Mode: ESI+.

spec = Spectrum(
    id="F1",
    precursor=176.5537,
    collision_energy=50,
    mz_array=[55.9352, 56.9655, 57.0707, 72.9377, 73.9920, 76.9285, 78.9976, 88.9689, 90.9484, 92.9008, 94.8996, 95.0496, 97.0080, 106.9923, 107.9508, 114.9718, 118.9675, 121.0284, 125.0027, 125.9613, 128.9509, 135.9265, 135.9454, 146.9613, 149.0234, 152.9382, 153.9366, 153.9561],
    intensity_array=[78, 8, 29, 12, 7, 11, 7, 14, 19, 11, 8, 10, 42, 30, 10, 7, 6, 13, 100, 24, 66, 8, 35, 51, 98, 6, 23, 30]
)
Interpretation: Reads as inorganic or metal-containing ion. The spectrum may be mixed. Elutes at 88 s.

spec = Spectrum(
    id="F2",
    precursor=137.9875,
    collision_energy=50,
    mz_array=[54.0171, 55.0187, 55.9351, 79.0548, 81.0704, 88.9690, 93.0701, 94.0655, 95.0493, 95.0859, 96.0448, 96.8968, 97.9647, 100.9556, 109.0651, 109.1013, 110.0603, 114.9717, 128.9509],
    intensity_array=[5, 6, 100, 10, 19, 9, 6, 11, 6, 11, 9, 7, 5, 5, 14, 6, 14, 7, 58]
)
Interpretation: Not annotated. Elutes at 88 s.

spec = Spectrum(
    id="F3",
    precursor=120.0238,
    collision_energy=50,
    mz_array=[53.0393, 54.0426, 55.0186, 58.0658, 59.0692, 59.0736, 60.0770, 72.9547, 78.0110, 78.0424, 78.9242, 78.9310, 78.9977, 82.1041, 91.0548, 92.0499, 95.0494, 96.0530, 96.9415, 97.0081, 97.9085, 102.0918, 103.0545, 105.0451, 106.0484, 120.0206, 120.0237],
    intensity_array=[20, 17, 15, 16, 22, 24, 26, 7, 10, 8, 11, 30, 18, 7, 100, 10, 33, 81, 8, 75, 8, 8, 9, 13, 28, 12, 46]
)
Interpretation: Unknown. Elutes at 89 s.

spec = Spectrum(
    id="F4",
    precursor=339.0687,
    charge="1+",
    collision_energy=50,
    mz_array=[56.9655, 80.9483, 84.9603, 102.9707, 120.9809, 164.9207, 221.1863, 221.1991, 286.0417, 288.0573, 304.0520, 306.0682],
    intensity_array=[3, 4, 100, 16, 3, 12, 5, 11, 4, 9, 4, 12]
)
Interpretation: Reads as inorganic or metal-containing ion. Elutes at 89 s.

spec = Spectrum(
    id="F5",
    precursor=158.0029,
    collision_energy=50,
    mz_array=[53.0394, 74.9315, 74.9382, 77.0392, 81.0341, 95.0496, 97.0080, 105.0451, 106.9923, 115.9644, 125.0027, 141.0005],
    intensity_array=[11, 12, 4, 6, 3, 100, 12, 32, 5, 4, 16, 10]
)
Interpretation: Unassigned. The spectrum may be mixed. Elutes at 89 s.

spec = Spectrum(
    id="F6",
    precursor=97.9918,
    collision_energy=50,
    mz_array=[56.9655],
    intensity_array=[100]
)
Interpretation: Reads as inorganic or metal-containing ion. A better scan would help confirm this. Elutes at 90 s.

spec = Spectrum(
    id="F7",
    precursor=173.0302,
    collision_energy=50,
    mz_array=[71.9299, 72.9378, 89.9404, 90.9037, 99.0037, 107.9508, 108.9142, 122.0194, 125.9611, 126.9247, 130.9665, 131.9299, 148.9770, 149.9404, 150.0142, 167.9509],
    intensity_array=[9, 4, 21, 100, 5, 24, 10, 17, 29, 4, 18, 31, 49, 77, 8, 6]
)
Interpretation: Reads as inorganic or metal-containing ion. The spectrum may be mixed. Elutes at 90 s.

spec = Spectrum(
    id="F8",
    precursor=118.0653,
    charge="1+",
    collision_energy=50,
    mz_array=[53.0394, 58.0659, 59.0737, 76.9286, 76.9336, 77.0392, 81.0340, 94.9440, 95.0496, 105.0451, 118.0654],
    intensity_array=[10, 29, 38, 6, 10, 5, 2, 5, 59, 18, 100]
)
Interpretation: Best ion formula, uncertain: C8H8N+. Elutes at 90 s.

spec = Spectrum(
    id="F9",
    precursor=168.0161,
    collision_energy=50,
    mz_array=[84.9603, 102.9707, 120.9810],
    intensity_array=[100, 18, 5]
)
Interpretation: Reads as inorganic or metal-containing ion. The spectrum may be mixed. Elutes at 91 s.

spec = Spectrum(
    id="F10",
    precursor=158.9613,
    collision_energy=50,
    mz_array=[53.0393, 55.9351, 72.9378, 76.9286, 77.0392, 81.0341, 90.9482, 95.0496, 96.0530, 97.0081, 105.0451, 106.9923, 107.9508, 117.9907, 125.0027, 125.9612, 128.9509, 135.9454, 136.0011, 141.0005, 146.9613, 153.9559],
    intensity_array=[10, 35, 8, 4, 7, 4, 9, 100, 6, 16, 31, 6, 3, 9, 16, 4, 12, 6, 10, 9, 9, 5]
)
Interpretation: Mass differences fit CH2O to 128.9509. Elutes at 91 s.

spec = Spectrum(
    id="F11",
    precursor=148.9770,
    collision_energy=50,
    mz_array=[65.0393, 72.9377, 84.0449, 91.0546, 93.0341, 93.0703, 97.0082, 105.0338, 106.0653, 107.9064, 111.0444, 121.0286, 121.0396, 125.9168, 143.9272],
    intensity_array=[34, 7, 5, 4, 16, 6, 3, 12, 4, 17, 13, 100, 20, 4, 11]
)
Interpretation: Unassigned. The spectrum may be mixed. Elutes at 92 s.

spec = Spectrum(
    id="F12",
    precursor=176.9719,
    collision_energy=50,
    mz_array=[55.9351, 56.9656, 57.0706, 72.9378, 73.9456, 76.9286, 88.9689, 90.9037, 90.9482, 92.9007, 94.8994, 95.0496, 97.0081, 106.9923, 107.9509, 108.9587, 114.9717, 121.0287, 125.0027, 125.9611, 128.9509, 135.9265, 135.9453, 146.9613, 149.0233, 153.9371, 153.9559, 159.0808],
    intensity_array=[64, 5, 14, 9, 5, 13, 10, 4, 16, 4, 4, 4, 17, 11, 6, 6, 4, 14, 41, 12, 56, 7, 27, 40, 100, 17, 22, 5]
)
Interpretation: Reads as inorganic or metal-containing ion. The spectrum may be mixed. Elutes at 92 s.

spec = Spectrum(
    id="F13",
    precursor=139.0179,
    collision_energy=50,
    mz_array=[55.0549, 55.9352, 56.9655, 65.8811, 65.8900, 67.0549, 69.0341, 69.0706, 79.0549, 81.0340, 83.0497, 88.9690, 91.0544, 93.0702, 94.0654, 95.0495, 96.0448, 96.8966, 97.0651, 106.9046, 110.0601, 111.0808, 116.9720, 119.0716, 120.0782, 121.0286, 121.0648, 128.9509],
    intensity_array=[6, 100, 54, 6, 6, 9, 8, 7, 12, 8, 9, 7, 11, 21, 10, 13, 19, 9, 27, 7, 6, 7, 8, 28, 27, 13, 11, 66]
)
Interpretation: Unknown. Elutes at 92 s.

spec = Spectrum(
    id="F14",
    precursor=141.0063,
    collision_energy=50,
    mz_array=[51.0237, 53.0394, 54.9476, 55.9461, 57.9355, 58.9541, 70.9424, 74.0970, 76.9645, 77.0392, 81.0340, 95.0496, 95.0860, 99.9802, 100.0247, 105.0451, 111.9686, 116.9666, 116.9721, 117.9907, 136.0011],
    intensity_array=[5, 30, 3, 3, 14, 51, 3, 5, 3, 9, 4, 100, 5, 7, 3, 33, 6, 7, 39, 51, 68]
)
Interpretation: Not annotated. The spectrum may be mixed. Elutes at 92 s.

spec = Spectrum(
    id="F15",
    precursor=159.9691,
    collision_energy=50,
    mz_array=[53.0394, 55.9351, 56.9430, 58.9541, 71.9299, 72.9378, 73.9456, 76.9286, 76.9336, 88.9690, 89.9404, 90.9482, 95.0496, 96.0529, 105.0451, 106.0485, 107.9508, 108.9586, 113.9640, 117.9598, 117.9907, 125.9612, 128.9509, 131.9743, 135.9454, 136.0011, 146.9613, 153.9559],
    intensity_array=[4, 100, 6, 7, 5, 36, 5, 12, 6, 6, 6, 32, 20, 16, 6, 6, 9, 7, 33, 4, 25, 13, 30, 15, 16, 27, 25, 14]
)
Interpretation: Reads as inorganic or metal-containing ion. Elutes at 92 s.

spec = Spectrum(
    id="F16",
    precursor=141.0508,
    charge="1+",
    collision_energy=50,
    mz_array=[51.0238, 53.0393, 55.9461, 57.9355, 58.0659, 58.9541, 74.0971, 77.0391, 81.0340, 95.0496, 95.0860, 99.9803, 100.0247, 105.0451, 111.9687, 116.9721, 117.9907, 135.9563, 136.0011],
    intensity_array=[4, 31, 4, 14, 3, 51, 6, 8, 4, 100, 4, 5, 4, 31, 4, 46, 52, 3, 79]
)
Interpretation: No annotation. The spectrum may be mixed. Elutes at 93 s.

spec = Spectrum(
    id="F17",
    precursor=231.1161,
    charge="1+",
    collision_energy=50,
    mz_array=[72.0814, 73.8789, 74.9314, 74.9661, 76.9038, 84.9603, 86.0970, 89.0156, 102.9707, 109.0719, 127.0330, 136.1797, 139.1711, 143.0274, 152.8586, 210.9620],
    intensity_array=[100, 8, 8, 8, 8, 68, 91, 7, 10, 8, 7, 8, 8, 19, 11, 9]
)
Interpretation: The ion is C10H19N2O2S+. A better scan would help confirm this. Elutes at 93 s.
Peak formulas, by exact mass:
  72.0814 C4H10N+ (loss of C6H9NO2S)
  86.0970 C5H12N+ (loss of C5H7NO2S)
  127.0330 C5H7N2S+ (loss of C5H12O2)
  143.0274 C5H7N2OS+ (loss of C5H12O)

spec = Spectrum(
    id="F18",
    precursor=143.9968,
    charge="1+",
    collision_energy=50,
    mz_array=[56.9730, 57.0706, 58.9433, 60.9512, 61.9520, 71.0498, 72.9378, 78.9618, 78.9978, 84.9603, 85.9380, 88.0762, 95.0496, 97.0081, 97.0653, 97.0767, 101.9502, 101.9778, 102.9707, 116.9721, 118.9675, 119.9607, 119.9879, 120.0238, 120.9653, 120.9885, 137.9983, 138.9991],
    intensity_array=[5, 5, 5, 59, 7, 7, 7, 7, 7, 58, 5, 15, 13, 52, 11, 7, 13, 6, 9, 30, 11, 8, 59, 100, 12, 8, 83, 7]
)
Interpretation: Mass differences fit C3H6 to 101.9502. Elutes at 93 s.

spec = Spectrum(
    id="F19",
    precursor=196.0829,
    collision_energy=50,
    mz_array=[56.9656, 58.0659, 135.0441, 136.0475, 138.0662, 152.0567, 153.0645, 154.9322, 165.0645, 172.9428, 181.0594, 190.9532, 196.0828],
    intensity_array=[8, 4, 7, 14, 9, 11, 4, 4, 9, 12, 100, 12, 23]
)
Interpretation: Best ion formula, uncertain: C7H10N5O2+. This spectrum alone may not be enough to confirm it. Elutes at 94 s.
Peak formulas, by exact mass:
  138.0662 C6H8N3O+ (loss of CH2N2O)
  152.0567 C5H6N5O+ (loss of C2H4O)
  181.0594 C6H7N5O2+•
  196.0828 precursor

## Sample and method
MS platform: Thermo Q Exactive HF hybrid Orbitrap
Sample: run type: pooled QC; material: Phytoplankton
Study: Kīlauea lava fuels phytoplankton bloom in the North Pacific Ocean - study of particulate metabolites
Accession: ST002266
